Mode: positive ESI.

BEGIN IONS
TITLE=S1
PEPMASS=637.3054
147.118 12 C11H15+
239.043 7 C4H17O7P2+
337.023 48
338.025 10
393.084 51 C15H23O8P2+
394.087 14
469.116 11 C21H27O8P2+
470.122 3
525.178 63 C25H35O8P2+
526.182 13
581.243 100 C29H43O8P2+ (loss of C4H8)
582.244 31
583.251 4
635.293 5
637.306 21 C33H51O8P2+ (precursor)
END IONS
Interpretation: Ion formula probably C33H51O8P2+. Retention 455 s.

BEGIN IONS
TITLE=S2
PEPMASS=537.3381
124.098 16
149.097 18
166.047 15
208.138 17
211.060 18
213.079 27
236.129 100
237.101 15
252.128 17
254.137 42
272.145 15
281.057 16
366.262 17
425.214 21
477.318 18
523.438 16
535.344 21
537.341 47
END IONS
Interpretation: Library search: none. No confident formula. Neutral losses: C2H4O2 to 477.318. By mass alone: 149.097 C10H13O+. Retention 479 s.

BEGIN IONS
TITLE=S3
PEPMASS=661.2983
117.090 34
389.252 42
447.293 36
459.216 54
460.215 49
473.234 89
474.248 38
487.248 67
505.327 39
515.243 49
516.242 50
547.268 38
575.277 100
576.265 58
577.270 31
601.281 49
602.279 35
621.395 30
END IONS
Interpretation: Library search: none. No confident formula. Neutral losses: C2H4O2 to 601.281, C6H10O4 to 515.243. Retention 484 s.

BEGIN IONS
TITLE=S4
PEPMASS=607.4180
145.005 5
145.026 27
149.065 7
162.154 4
177.028 6
177.054 100 C10H9O3+
178.059 15
218.069 5
221.133 5 C17H17+
234.072 7
242.066 4
244.092 4
254.114 5
463.320 4
487.245 5
517.241 5
548.317 6
605.279 33
END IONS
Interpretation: Ion formula probably C35H59O8+. Retention 489 s.

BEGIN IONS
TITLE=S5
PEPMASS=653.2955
265.134 13 C17H17N2O+
315.229 10
479.248 24
537.252 13 C32H33N4O4+
552.243 11
562.258 9
564.268 13 C31H38N3O7+ (loss of C6H3N)
565.278 27
566.288 100
567.289 28
593.282 21
594.285 10
621.278 18
622.269 10
650.428 11
651.398 15
651.428 15
653.292 41 C37H41N4O7+ (precursor)
END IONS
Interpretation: Ion formula probably C37H41N4O7+. Likely class: Tetrapyrroles and derivatives. Retention 490 s.

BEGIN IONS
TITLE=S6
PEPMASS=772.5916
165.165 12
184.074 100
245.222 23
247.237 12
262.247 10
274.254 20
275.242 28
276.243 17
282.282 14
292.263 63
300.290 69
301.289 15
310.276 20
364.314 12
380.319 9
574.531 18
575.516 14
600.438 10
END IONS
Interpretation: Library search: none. No confident formula. By mass alone: 165.165 C12H21+. Retention 504 s.

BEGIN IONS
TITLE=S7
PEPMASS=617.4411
117.034 15 C8H5O+
125.989 7
145.026 8
146.030 8
163.116 8
177.053 100 C10H9O3+
178.059 12
189.120 6
233.139 8 C11H21O5+
269.945 7
392.313 7
412.398 6
417.342 6
431.178 7
477.985 11
525.848 7
540.030 8
615.457 7
END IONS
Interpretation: Ion formula probably C37H61O7+. Retention 513 s.

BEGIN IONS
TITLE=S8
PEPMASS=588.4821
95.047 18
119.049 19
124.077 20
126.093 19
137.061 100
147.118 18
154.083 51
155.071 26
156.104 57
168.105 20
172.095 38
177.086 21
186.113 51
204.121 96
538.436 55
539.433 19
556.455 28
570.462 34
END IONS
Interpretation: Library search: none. No confident formula. Neutral losses: CH4O to 556.455. By mass alone: 147.118 C11H15+, 124.077 C7H10NO+. Retention 514 s.

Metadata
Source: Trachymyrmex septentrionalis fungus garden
Acquired on: maXis
Preparation in this study: Fungus gardens extracted with dichloromethane:methanol 2:1; UltiMate 3000 UPLC, Kinetex C18 1.7 um 50x2.1 mm column, maXis Q-TOF, ESI positive.
Run details: method: reverse phase C18, ESI positive, maXis Q-TOF; material: fungus garden; latitude and longitude as deposited: 39.71 N, 74.56 W; extract: dichloromethane-methanol 2:1
Title: IIN - Fungus-growing T. septentrionalis Gardens Extracts LC-MS/MS
Tags: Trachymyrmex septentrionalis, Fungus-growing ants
